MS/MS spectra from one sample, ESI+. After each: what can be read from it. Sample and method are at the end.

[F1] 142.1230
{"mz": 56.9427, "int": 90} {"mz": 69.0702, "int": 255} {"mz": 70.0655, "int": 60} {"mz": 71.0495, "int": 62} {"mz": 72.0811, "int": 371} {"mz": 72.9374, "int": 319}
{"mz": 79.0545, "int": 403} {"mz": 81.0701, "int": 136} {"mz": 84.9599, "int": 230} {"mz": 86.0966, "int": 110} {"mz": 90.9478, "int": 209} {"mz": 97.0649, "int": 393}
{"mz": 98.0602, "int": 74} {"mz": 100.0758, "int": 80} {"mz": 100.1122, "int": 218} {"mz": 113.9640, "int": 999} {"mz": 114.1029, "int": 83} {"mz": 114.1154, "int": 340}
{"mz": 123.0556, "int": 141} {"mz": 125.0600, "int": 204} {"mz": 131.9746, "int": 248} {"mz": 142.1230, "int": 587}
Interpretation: Ion formula probably C8H16NO+. This scan alone may not settle the call. RT = 0.3 min

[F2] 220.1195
{"mz": 56.0500, "int": 119} [C3H6N+] {"mz": 58.0656, "int": 32} {"mz": 72.0811, "int": 170} [C4H10N+] {"mz": 74.0604, "int": 999} [C3H8NO+] {"mz": 75.0637, "int": 66} {"mz": 81.0337, "int": 25}
{"mz": 84.0446, "int": 42} [C4H6NO+] {"mz": 86.0966, "int": 107} {"mz": 101.0711, "int": 34} {"mz": 104.0530, "int": 47} {"mz": 118.0865, "int": 191} {"mz": 119.0899, "int": 23}
{"mz": 125.0237, "int": 139} {"mz": 148.0621, "int": 55} [C6H6N5+] {"mz": 155.1181, "int": 22} {"mz": 158.0602, "int": 26} {"mz": 173.1288, "int": 153} {"mz": 174.1323, "int": 26}
{"mz": 175.0870, "int": 43} {"mz": 201.1239, "int": 42} {"mz": 220.1195, "int": 364} [C10H14N5O+ (precursor)]
Interpretation: [M+H]+ of C10H13N5O; best candidate, uncertain: Zeatin, CC(=CCNc1nc[nH]c2ncnc1-2)CO. RT = 0.3 min.
Ranked candidates for C10H13N5O [M+H]+: Zeatin, CC(=CCNc1nc[nH]c2ncnc1-2)CO 63% | 1-(7H-purin-6-yl)piperidin-4-ol, OC1CCN(c2ncnc3nc[nH]c23)CC1 4% | other 33%

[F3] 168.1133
{"mz": 78.9673, "int": 164} {"mz": 84.9599, "int": 37} {"mz": 95.0605, "int": 999} [C5H7N2+] {"mz": 96.0444, "int": 122} [C5H6NO+] {"mz": 96.0638, "int": 52} {"mz": 109.0762, "int": 84} [C6H9N2+]
{"mz": 110.0603, "int": 45} [C6H8NO+] {"mz": 112.0871, "int": 360} [C5H10N3+] {"mz": 120.0117, "int": 95} {"mz": 122.0603, "int": 36} {"mz": 124.0873, "int": 38} {"mz": 125.1077, "int": 41} [C7H13N2+]
{"mz": 126.0553, "int": 76} {"mz": 128.0196, "int": 67} {"mz": 140.0571, "int": 33} {"mz": 141.0412, "int": 35} {"mz": 142.0502, "int": 35} {"mz": 146.0301, "int": 56}
{"mz": 150.0552, "int": 152} {"mz": 150.1029, "int": 259} [C8H12N3+] {"mz": 152.0709, "int": 101} {"mz": 168.1134, "int": 512} [C8H14N3O+ (precursor)]
Interpretation: [M+H]+ of C8H13N3O; a weak lead is N-[2-(1H-imidazol-5-yl)ethyl]propanamide, CCC(=O)NCCc1cnc[nH]1 or something close to it. This structure is predicted, not taken from a compound database. Likely class: Azoles. RT = 0.3 min.
Ranked candidates for C8H13N3O [M+H]+: N-[2-(1H-imidazol-5-yl)ethyl]propanamide, CCC(=O)NCCc1cnc[nH]1 (in silico) 71% | other 29%

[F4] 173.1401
{"mz": 60.0561, "int": 73} {"mz": 70.0655, "int": 110} [C4H8N+] {"mz": 72.0811, "int": 999} [C4H10N+] {"mz": 84.0446, "int": 36} {"mz": 84.0810, "int": 48} [C5H10N+] {"mz": 86.0966, "int": 238} [C5H12N+]
{"mz": 100.1122, "int": 48} [C6H14N+] {"mz": 105.9350, "int": 41} {"mz": 114.0552, "int": 53} {"mz": 114.0916, "int": 85} [C6H12NO+] {"mz": 116.0709, "int": 72} {"mz": 118.0865, "int": 748}
{"mz": 123.9457, "int": 35} {"mz": 128.0710, "int": 61} {"mz": 128.1073, "int": 31} {"mz": 128.9511, "int": 120} {"mz": 129.1026, "int": 839} [C6H13N2O+] {"mz": 132.1023, "int": 44}
{"mz": 146.9617, "int": 65} {"mz": 156.0658, "int": 54} {"mz": 156.1133, "int": 48} [C7H14N3O+] {"mz": 173.1402, "int": 60} [C7H17N4O+ (precursor)]
Interpretation: Ion formula probably C7H17N4O+. RT = 0.3 min.
Ranked candidates for C7H16N4O [M+H]+: Acetylagmatine, CC(=O)NCCCCNC(=N)N 18% | other 82%

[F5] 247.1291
{"mz": 70.0655, "int": 79} [C4H8N+] {"mz": 72.0811, "int": 735} [C4H10N+] {"mz": 84.0446, "int": 470} [C4H6NO+] {"mz": 84.0809, "int": 142} [C5H10N+] {"mz": 86.0600, "int": 55} [C4H8NO+] {"mz": 86.0966, "int": 648} [C5H12N+]
{"mz": 87.0999, "int": 72} {"mz": 99.0443, "int": 71} [C5H7O2+] {"mz": 101.0712, "int": 78} [C4H9N2O+] {"mz": 102.0551, "int": 164} [C4H8NO2+] {"mz": 116.0707, "int": 54} [C5H10NO2+] {"mz": 118.0865, "int": 560} [C5H12NO2+]
{"mz": 130.0500, "int": 77} [C5H8NO3+] {"mz": 148.0608, "int": 75} [C5H10NO4+] {"mz": 183.1133, "int": 999} [C9H15N2O2+] {"mz": 184.1170, "int": 92} {"mz": 185.1292, "int": 67} [C9H17N2O2+] {"mz": 200.1281, "int": 62}
{"mz": 211.1078, "int": 59} [C10H15N2O3+] {"mz": 229.1183, "int": 489} [C10H17N2O4+] {"mz": 229.1549, "int": 87} {"mz": 230.1217, "int": 74}
Interpretation: [M+H]+ of C10H18N2O5; a weak lead is H-glu-val-oh, CC(C)C(NC(=O)C(N)CCC(=O)O)C(=O)O or something close to it. RT = 0.4 min.
Ranked candidates for C10H18N2O5 [M+H]+: H-glu-val-oh, CC(C)C(NC(=O)C(N)CCC(=O)O)C(=O)O 62% | gamma-glutamylvaline, CC(C)C(NC(=O)CCC(N)C(=O)O)C(=O)O 4% | other 34%

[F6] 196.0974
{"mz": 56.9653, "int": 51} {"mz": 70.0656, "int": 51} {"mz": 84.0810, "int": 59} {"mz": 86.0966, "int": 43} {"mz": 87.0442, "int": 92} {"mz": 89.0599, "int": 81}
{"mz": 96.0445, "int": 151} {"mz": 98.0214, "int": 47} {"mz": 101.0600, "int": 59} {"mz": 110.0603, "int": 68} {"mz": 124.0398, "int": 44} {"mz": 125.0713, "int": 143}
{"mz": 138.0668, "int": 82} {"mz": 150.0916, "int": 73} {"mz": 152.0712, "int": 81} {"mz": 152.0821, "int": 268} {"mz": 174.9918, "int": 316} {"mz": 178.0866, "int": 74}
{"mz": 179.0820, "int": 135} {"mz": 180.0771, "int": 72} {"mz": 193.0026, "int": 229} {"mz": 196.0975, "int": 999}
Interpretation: The ion is C10H14NO3+. This scan alone may not settle the call. RT = 0.3 min

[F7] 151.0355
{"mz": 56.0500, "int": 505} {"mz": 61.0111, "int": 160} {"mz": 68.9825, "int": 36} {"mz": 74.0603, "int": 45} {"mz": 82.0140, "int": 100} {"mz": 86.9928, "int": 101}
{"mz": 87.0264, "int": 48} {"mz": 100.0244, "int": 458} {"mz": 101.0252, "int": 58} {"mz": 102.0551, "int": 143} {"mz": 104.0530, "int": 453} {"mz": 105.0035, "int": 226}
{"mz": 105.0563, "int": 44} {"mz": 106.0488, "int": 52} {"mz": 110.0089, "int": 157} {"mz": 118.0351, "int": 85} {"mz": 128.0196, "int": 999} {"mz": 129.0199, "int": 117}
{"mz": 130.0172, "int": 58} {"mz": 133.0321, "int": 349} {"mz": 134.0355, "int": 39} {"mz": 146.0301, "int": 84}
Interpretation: Likely magnesium adduct ion: MgC5H7N2O2+. This scan alone may not settle the call. RT = 0.3 min

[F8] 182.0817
{"mz": 72.9374, "int": 53} {"mz": 90.9477, "int": 37} {"mz": 91.0543, "int": 58} [C7H7+ benzyl/tropylium] {"mz": 95.0492, "int": 30} {"mz": 113.9639, "int": 704} {"mz": 119.0494, "int": 204} [C8H7O+]
{"mz": 123.0443, "int": 367} [C7H7O2+] {"mz": 124.0476, "int": 29} {"mz": 131.9746, "int": 210} {"mz": 136.0761, "int": 999} [C8H10NO+ tyrosine immonium] {"mz": 137.0462, "int": 37} {"mz": 137.0794, "int": 98}
{"mz": 141.9589, "int": 163} {"mz": 147.0444, "int": 204} [C9H7O2+] {"mz": 148.0477, "int": 23} {"mz": 159.0132, "int": 33} {"mz": 159.9693, "int": 120} {"mz": 165.0549, "int": 416} [C9H9O3+]
{"mz": 166.0580, "int": 50} {"mz": 182.0816, "int": 182} [C9H12NO3+ (precursor)]
Interpretation: [M+H]+ of C9H11NO3, probably Tyrosine, NC(Cc1ccc(O)cc1)C(=O)O. RT = 0.3 min.
Ranked candidates for C9H11NO3 [M+H]+: Tyrosine, NC(Cc1ccc(O)cc1)C(=O)O 80% | other 20%

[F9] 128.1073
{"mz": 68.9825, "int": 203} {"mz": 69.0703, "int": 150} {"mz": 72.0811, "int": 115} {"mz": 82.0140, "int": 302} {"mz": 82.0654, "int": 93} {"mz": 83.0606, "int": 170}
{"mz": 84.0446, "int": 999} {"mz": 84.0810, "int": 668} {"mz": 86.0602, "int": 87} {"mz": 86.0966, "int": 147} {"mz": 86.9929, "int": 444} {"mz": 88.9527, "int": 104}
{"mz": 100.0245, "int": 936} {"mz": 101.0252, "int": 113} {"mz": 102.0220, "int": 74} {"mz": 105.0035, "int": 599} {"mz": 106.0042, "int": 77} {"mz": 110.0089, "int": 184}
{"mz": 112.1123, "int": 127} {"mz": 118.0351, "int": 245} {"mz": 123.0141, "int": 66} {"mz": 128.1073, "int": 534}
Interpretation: The ion is C7H14NO+. This scan alone may not settle the call. RT = 0.3 min

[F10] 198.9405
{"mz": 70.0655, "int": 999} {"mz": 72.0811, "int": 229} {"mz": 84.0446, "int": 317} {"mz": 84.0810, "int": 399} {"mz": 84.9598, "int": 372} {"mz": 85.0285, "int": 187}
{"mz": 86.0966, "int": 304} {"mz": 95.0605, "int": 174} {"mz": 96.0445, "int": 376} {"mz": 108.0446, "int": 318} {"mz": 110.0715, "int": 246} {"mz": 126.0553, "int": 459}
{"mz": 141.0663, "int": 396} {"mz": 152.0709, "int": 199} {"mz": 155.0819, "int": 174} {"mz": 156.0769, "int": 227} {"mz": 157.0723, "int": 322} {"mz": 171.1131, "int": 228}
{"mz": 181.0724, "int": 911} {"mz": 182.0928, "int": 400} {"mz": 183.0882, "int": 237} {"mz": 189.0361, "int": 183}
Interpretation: No confident match or formula. RT = 0.3 min

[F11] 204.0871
{"mz": 60.0449, "int": 41} [C2H6NO+] {"mz": 72.0811, "int": 97} [C4H10N+] {"mz": 84.0446, "int": 357} [C4H6NO+] {"mz": 84.0810, "int": 136} [C5H10N+] {"mz": 112.0759, "int": 43} [C6H10NO+] {"mz": 112.1123, "int": 329}
{"mz": 114.0552, "int": 247} [C5H8NO2+] {"mz": 116.0708, "int": 41} [C5H10NO2+] {"mz": 126.0552, "int": 44} [C6H8NO2+] {"mz": 129.1389, "int": 323} {"mz": 130.0503, "int": 375} [C5H8NO3+] {"mz": 130.0866, "int": 51} [C6H12NO2+]
{"mz": 130.1423, "int": 47} {"mz": 138.0554, "int": 66} [C7H8NO2+] {"mz": 140.0710, "int": 173} [C7H10NO2+] {"mz": 142.0503, "int": 312} [C6H8NO3+] {"mz": 144.0659, "int": 57} [C6H10NO3+] {"mz": 158.0815, "int": 78} [C7H12NO3+]
{"mz": 168.0657, "int": 65} [C8H10NO3+] {"mz": 186.0766, "int": 999} [C8H12NO4+] {"mz": 187.0800, "int": 91} {"mz": 204.0872, "int": 167} [C8H14NO5+ (precursor)]
Interpretation: Ion C8H14NO5+, likely [M+H]+ of C8H13NO5; structure open. RT = 0.3 min

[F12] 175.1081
{"mz": 60.0561, "int": 496} {"mz": 70.0655, "int": 806} [C4H8N+] {"mz": 72.0811, "int": 999} [C4H10N+] {"mz": 84.0446, "int": 100} [C4H6NO+] {"mz": 84.0809, "int": 260} [C5H10N+] {"mz": 87.0442, "int": 126} [C4H7O2+]
{"mz": 113.0711, "int": 222} [C5H9N2O+] {"mz": 114.0553, "int": 89} [C5H8NO2+] {"mz": 115.0868, "int": 369} [C5H11N2O+] {"mz": 116.0709, "int": 506} [C5H10NO2+] {"mz": 118.0865, "int": 730} [C5H12NO2+] {"mz": 125.0028, "int": 117}
{"mz": 128.0709, "int": 227} [C6H10NO2+] {"mz": 129.1025, "int": 798} [C6H13N2O+] {"mz": 130.0867, "int": 98} [C6H12NO2+] {"mz": 130.0979, "int": 159} {"mz": 130.1231, "int": 364} {"mz": 140.0711, "int": 103} [C7H10NO2+]
{"mz": 157.0974, "int": 194} [C7H13N2O2+] {"mz": 158.0814, "int": 103} [C7H12NO3+] {"mz": 158.0925, "int": 167} {"mz": 159.0765, "int": 461} [C6H11N2O3+]
Interpretation: [M+H]+ of C7H14N2O3; a weak lead is Gly-Val, CC(C)C(NC(=O)CN)C(=O)O or something close to it. RT = 0.4 min.
Ranked candidates for C7H14N2O3 [M+H]+: Gly-Val, CC(C)C(NC(=O)CN)C(=O)O 43% | other 57%

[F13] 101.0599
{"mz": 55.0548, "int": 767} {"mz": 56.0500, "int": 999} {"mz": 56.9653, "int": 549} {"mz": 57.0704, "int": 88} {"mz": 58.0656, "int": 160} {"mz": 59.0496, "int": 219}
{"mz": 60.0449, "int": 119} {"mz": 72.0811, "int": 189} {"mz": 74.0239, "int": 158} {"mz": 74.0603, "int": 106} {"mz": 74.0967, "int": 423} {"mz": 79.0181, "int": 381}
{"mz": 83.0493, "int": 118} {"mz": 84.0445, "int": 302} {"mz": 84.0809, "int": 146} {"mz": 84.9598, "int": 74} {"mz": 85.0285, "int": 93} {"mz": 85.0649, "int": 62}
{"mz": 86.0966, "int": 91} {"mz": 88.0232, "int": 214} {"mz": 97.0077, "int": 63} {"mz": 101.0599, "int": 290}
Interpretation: Neutral losses: H2O to 83.0493, C2H2O to 59.0496, CH2O2 to 55.0548. Fragments with one fitting formula: 85.0649 C5H9O+, 85.0285 C4H5O2+, 83.0493 C5H7O+, 60.0449 C2H6NO+, 59.0496 C3H7O+, 57.0704 C4H9+, 56.0500 C3H6N+, 55.0548 C4H7+. RT = 0.3 min

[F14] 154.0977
{"mz": 72.9374, "int": 29} {"mz": 95.0605, "int": 999} [C5H7N2+ (*CCc1c[nH]cn1)] {"mz": 96.0444, "int": 42} [C5H6NO+] {"mz": 96.0638, "int": 62} {"mz": 102.0220, "int": 39} {"mz": 110.0603, "int": 20}
{"mz": 110.0715, "int": 74} [C5H8N3+] {"mz": 112.0871, "int": 287} [C5H10N3+] {"mz": 113.9639, "int": 60} {"mz": 126.0552, "int": 20} {"mz": 130.0172, "int": 60} {"mz": 136.0874, "int": 234} [C7H10N3+]
{"mz": 137.0907, "int": 20} {"mz": 154.0977, "int": 434} [C7H12N3O+ (precursor)]
Interpretation: [M+H]+ of C7H11N3O, probably N-Acetylhistamine, CC(=O)NCCc1c[nH]cn1. RT = 0.3 min.
Ranked candidates for C7H11N3O [M+H]+: N-Acetylhistamine, CC(=O)NCCc1c[nH]cn1 86% | other 14%

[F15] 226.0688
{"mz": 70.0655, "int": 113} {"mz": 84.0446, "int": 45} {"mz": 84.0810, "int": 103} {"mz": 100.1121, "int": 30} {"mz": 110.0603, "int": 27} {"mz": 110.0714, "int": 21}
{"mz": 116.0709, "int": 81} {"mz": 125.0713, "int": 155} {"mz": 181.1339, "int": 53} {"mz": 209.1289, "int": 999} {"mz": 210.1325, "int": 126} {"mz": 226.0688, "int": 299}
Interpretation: Ion formula probably C8H13NNaO5+. RT = 0.3 min

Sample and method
Species: Homo sapiens
MS platform: Q Exactive
Study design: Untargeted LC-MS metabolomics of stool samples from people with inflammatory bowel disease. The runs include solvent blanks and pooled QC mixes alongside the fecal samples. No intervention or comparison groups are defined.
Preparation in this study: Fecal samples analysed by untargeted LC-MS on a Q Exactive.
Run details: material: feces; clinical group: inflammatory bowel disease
Data set: IBD Stool Samples Metabolomics
Tags: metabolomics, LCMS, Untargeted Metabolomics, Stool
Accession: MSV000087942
